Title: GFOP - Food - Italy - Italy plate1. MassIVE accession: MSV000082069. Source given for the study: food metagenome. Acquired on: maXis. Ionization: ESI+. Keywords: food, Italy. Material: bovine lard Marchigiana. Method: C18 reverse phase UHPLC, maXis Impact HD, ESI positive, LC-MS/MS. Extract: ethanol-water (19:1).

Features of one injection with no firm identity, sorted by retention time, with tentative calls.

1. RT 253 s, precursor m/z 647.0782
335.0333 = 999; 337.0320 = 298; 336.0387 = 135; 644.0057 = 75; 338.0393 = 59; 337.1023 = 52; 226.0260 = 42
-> Tentatively Cc1cc(C)nc(NS(=O)(=O)c2ccc(N)c(Cl)c2)n1 (C12H13ClN4O2S, [2M+Na]+). Likely class: Benzene and substituted derivatives. Another ion of the same compound would help confirm this.

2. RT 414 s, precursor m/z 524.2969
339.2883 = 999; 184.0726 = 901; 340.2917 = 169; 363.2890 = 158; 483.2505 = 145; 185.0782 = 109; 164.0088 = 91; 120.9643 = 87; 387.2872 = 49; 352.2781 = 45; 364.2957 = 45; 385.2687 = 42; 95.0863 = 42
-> Likely formula C24H46NO9P ([M+H]+, ion C24H47NO9P+).
Peaks: m/z 95.0863 C7H11+; m/z 184.0726 C5H15NO4P+; m/z 339.2883 C21H39O3+; m/z 363.2890 C23H39O3+; m/z 364.2957 C19H43NO3P+; m/z 385.2687 C18H42O6P+

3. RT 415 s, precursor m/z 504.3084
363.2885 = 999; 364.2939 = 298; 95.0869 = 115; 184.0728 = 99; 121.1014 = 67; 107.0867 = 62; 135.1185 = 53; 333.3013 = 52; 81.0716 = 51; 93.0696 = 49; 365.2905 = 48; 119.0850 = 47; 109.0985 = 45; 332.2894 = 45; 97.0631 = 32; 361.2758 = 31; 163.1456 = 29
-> Ion formula C25H47NO7P+; adduct and structure open. Likely class: Glycerophospholipids. This scan alone may not settle the call.
Peaks: m/z 93.0696 C7H9+; m/z 119.0850 C9H11+; m/z 121.1014 C9H13+; m/z 184.0728 C5H15NO4P+; m/z 363.2885 C23H39O3+

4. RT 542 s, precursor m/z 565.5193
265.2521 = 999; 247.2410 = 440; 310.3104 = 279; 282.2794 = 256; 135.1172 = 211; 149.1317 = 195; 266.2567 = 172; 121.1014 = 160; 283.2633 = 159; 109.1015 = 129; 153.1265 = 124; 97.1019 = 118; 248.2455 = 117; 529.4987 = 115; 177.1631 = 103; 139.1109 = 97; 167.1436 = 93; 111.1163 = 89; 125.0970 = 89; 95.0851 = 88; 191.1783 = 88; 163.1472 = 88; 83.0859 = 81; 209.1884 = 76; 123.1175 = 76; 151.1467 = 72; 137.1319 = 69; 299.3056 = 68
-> Ion formula probably C36H69O4+.
Peaks: m/z 83.0859 C6H11+; m/z 95.0851 C7H11+; m/z 97.1019 C7H13+; m/z 109.1015 C8H13+; m/z 111.1163 C8H15+; m/z 121.1014 C9H13+; m/z 123.1175 C9H15+; m/z 135.1172 C10H15+; m/z 137.1319 C10H17+; m/z 139.1109 C9H15O+; m/z 149.1317 C11H17+; m/z 153.1265 C10H17O+; m/z 163.1472 C12H19+; m/z 167.1436 C11H19O+; m/z 177.1631 C13H21+; m/z 191.1783 C14H23+; m/z 247.2410 C18H31+; m/z 265.2521 C18H33O+; m/z 283.2633 C18H35O2+; m/z 529.4987 C36H65O2+ (2 H2O lost)

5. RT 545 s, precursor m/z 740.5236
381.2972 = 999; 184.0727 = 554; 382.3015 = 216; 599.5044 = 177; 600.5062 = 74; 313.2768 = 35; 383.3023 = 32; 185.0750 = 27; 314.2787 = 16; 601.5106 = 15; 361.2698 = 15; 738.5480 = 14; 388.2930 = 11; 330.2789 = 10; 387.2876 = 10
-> Ion formula probably C41H75NO8P+. Likely class: Glycerophospholipids. This scan alone may not settle the call.
Peaks: m/z 184.0727 C5H15NO4P+; m/z 381.2972 C23H41O4+; m/z 599.5044 C39H67O4+

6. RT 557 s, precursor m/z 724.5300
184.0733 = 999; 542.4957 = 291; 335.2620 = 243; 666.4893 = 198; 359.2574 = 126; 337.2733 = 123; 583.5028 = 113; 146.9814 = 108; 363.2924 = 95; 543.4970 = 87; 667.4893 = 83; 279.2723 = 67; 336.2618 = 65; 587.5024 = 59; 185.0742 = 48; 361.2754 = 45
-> Ion formula probably C41H75NO7P+.
Peaks: m/z 184.0733 C5H15NO4P+; m/z 335.2620 C24H33N+•; m/z 337.2733 C21H37O3+; m/z 359.2574 C23H35O3+; m/z 587.5024 C38H67O4+

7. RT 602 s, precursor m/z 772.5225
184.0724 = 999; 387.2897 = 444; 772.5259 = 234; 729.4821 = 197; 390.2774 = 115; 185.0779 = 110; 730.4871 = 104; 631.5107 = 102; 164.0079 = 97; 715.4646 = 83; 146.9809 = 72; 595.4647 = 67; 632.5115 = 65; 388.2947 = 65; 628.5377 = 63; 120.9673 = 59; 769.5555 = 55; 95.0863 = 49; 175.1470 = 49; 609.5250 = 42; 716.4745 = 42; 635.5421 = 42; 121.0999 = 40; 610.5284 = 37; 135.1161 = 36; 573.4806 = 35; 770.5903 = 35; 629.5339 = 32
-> Ion formula probably C43H76NNaO7P+. Likely class: Glycerophospholipids.
Peaks: m/z 95.0863 C7H11+; m/z 146.9809 C2H5NaO4P+; m/z 164.0079 C2H8NNaO4P+; m/z 175.1470 C13H19+; m/z 387.2897 C25H39O3+; m/z 609.5250 C41H69O3+; m/z 632.5115 C37H72NNaO3P+; m/z 715.4646 C40H69NaO7P+ (C3H7N lost); m/z 729.4821 C41H71NaO7P+ (C2H5N lost); m/z 730.4871 C41H72NaO7P+•; m/z 772.5259 C43H76NNaO7P+ (precursor)

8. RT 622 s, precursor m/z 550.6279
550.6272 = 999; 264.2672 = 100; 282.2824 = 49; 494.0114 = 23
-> Ion formula C38H80N+; adduct and structure open.

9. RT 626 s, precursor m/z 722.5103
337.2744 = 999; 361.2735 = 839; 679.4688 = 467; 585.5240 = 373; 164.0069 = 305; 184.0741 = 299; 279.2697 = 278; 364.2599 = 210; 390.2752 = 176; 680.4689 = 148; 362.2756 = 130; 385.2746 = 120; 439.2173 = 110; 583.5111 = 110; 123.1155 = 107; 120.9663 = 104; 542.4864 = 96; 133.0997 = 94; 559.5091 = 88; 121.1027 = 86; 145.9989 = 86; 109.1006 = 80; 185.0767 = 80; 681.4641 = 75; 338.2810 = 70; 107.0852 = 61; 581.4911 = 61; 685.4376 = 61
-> Ion formula probably C39H74NNaO7P+. Likely class: Glycerophospholipids.
Peaks: m/z 107.0852 C8H11+; m/z 109.1006 C8H13+; m/z 164.0069 C6H5NaO4+•; m/z 184.0741 C5H15NO4P+; m/z 337.2744 C21H37O3+; m/z 361.2735 C23H37O3+; m/z 385.2746 C25H37O3+; m/z 559.5091 C37H67O3+; m/z 679.4688 C37H69NaO7P+ (C2H5N lost)

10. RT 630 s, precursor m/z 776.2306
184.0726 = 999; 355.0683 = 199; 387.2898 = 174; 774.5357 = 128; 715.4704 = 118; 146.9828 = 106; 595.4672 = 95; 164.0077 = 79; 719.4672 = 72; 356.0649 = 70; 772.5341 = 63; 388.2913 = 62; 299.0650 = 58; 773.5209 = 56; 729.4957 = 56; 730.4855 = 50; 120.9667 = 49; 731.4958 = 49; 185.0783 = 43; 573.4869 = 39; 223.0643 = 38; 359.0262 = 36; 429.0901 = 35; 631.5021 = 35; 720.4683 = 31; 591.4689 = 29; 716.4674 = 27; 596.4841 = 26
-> Likely siloxane background ion. This scan alone may not settle the call.

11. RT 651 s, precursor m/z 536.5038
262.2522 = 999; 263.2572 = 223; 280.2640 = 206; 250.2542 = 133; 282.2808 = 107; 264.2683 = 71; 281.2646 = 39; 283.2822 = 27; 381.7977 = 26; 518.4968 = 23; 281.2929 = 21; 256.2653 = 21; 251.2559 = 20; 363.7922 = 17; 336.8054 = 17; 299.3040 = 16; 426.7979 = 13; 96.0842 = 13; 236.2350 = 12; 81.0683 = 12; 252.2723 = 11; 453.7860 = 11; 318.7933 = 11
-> Tentatively the lipid Cer 34:1;O3 (C34H67NO4, [M+H-H2O]+). Another ion of the same compound would help confirm this.
Peaks: m/z 262.2522 C18H32N+; m/z 264.2683 C18H34N+; m/z 280.2640 C18H34NO+

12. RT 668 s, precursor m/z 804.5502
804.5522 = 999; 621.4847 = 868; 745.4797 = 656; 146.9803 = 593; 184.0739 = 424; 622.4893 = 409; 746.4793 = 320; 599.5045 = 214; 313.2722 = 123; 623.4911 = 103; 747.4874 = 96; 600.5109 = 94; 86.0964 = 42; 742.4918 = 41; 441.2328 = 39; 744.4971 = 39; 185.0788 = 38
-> Likely formula C44H80NO8P ([M+Na]+, ion C44H80NNaO8P+). Likely class: Glycerophospholipids.
Peaks: m/z 86.0964 C5H12N+; m/z 313.2722 C19H37O3+; m/z 599.5045 C39H67O4+; m/z 745.4797 C41H71NaO8P+ (C3H9N lost); m/z 804.5522 C44H80NNaO8P+ (precursor)

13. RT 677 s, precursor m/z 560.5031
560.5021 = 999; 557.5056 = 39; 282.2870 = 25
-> Ion formula C34H67NNaO3+; adduct and structure open. Another ion of the same compound would help confirm this.

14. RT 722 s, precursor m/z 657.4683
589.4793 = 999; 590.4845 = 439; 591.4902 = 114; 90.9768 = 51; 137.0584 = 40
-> Tentative formulas, best first: C37H70O5PS+ (score 0.09, explains 92%).

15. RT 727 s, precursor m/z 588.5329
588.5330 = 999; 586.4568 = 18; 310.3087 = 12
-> Ion formula C36H71NNaO3+; adduct and structure open. Another ion of the same compound would help confirm this.

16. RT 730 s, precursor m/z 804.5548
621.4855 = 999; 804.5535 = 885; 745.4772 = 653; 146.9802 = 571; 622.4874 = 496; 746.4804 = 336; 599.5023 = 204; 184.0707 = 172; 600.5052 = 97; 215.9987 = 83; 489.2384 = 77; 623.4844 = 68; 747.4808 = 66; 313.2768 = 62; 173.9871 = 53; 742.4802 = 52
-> Likely formula C44H80NO8P ([M+Na]+, ion C44H80NNaO8P+). Likely class: Glycerophospholipids.
Peaks: m/z 489.2384 C25H39NaO6P+; m/z 745.4772 C41H71NaO8P+ (C3H9N lost); m/z 746.4804 C41H72NaO8P+•; m/z 804.5535 C44H80NNaO8P+ (precursor)

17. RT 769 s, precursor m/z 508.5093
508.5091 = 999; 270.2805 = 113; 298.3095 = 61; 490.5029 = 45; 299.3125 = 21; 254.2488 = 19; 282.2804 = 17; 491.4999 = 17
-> Ion formula probably C33H66NO2+.

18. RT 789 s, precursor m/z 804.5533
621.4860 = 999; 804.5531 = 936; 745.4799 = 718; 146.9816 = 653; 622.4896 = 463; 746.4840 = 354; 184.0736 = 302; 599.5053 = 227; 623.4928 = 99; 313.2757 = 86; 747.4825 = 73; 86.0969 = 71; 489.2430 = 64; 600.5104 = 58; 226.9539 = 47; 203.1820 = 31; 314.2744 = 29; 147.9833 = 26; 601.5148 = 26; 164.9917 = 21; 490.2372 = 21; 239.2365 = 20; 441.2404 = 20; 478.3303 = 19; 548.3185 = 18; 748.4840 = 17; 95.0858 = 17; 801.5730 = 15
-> Likely formula C44H80NO8P ([M+Na]+, ion C44H80NNaO8P+). Likely class: Glycerophospholipids.
Peaks: m/z 86.0969 C5H12N+; m/z 146.9816 C2H5NaO4P+; m/z 745.4799 C41H71NaO8P+ (C3H9N lost); m/z 804.5531 C44H80NNaO8P+ (precursor)
